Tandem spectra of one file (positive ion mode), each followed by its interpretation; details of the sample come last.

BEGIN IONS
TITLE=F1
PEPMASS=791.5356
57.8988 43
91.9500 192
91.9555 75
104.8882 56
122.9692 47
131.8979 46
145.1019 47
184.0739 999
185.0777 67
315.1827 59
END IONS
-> Tentative composition C43H78NNaO8P+. The selected precursor is its M+1 isotope peak. Confidence 0.58. The spectrum may be mixed. Retention 7.8 min. Energy setting: 27.5.

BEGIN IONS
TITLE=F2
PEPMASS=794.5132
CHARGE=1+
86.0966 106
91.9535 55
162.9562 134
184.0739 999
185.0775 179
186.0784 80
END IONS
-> A weak lead: PC 34:3, C42H78NO8P, [M+K]+. Another ion of the same compound would help confirm this. Confidence 0.66. The spectrum may be mixed. Retention 7.7 min. Energy setting: 27.5.
Fragment ions: 86.0966 C5H12N+; 162.9562 C2H5KO4P+

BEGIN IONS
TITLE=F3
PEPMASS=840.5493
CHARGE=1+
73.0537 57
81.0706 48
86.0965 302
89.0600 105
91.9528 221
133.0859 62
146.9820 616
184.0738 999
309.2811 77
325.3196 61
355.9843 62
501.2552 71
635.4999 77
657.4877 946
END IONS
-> Tentative composition C47H80NNaO8P+. Likely class: Glycerophospholipids. Confidence 0.77. Retention 7.7 min. Energy setting: 27.5.
Fragment ions: 81.0706 C6H9+; 86.0965 C5H12N+; 146.9820 C2H5NaO4P+; 309.2811 C20H37O2+

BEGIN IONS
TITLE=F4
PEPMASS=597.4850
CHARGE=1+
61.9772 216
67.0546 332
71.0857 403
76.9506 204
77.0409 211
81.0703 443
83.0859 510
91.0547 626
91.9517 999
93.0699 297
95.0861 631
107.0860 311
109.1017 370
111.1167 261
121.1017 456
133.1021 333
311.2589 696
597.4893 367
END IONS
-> Small ions: 133.1021 C10H13+, 121.1017 C9H13+, 111.1167 C8H15+, 109.1017 C8H13+, 107.0860 C8H11+, 95.0861 C7H11+, 93.0699 C7H9+, 91.0547 C7H7+, 83.0859 C6H11+, 81.0703 C6H9+, 71.0857 C5H11+, 67.0546 C5H7+. No confident formula. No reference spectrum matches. Retention 7.7 min. Energy setting: 27.5.

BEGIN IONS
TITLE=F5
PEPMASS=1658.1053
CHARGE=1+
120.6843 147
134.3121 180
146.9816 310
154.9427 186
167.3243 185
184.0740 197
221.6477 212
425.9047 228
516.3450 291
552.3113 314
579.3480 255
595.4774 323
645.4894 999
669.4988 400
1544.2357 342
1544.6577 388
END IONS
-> Tentative composition C94H160N2NaO16P2+. Another ion of the same compound would help confirm this. Much of the strong signal is not assigned to this ion. Retention 7.7 min. Energy setting: 27.5.

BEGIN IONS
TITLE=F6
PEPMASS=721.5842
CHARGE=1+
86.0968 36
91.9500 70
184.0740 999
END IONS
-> Probably SM 34:0;O3, C39H81N2O7P, as [M+H]+. This scan alone may not settle the call. Confidence 0.78. Retention 7.7 min. Energy setting: 27.5.
Fragment ions: 184.0740 C5H15NO4P+

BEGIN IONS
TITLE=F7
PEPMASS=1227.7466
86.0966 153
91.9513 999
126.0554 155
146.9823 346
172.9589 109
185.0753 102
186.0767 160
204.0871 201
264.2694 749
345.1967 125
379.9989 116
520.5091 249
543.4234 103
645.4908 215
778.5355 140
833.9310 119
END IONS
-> Composition C60H111N2O23+; not identified further. This scan alone may not settle the call. Much of the strong signal is not assigned to this ion. Retention 7.7 min. Energy setting: 27.5.

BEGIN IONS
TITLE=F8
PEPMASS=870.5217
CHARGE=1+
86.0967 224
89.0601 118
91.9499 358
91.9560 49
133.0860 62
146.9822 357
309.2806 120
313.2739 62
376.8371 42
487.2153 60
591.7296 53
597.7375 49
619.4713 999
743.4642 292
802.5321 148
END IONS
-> Small ions: 89.0601 C4H9O2+, 86.0967 C5H12N+. No confident formula. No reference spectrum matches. Retention 7.8 min. Energy setting: 27.5.

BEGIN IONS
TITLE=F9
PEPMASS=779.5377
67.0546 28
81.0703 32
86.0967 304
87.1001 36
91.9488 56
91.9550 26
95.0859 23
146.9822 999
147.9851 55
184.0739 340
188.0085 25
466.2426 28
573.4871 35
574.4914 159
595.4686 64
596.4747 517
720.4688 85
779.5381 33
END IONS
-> Probably PC 34:3, C42H78NO8P, as [M+Na]+. The selected precursor is its M+1 isotope peak. Confidence 0.88. Retention 7.8 min. Energy setting: 27.5.

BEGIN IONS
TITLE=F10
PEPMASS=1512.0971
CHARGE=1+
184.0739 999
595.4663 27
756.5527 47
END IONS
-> Probably PC 34:3, C42H78NO8P, as [2M+H]+. Another ion of the same compound would help confirm this. Confidence 0.88. Retention 7.7 min. Energy setting: 27.5.
Fragment ions: 184.0739 C5H15NO4P+

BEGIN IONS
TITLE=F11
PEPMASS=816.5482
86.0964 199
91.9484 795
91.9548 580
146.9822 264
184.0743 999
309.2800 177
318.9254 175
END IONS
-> Tentative composition C47H79NO8P+. Retention 7.8 min. Energy setting: 27.5.

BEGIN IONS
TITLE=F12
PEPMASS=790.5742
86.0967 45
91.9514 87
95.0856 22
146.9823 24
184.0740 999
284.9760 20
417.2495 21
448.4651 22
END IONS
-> Probably PC O-38:7, C46H80NO7P, as [M+H]+. Confidence 0.88. Retention 7.7 min. Energy setting: 27.5.
Fragment ions: 86.0967 C5H12N+; 184.0740 C5H15NO4P+

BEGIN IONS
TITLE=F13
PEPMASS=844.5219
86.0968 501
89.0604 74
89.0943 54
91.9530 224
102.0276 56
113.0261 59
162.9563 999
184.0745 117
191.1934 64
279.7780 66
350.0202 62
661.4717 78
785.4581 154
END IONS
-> A weak lead: PC 38:6, C46H80NO8P, [M+K]+. Another ion of the same compound would help confirm this. Confidence 0.61. Retention 7.7 min. Energy setting: 27.5.
Fragment ions: 86.0968 C5H12N+; 162.9563 C2H5KO4P+; 785.4581 C43H71KO8P+

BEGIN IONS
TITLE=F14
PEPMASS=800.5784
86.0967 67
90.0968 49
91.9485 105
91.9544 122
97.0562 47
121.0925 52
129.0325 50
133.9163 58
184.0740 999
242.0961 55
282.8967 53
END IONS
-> A weak lead: PC 36:3;O, C44H82NO9P, [M+H]+. This scan alone may not settle the call. Confidence 0.66. Retention 7.7 min. Energy setting: 27.5.
Fragment ions: 86.0967 C5H12N+; 129.0325 C2H10O4P+; 184.0740 C5H15NO4P+

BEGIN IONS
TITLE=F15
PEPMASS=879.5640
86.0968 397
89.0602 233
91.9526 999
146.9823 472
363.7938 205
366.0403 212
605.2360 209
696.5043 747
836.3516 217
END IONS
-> Tentative composition C50H82NNaO8P+. The selected precursor is its M+1 isotope peak. Confidence 0.66. Retention 7.8 min. Energy setting: 27.5.

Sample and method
Organism: Mus musculus
Acquired on: Thermo Q Exactive Orbitrap
Study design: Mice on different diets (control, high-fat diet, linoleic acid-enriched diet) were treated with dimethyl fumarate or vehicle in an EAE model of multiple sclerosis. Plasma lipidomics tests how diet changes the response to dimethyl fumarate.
Treatment: vehicle
Medium: control diet
Material: blood plasma
Sample: sample source: Plasma; diet: ctrl
Dataset: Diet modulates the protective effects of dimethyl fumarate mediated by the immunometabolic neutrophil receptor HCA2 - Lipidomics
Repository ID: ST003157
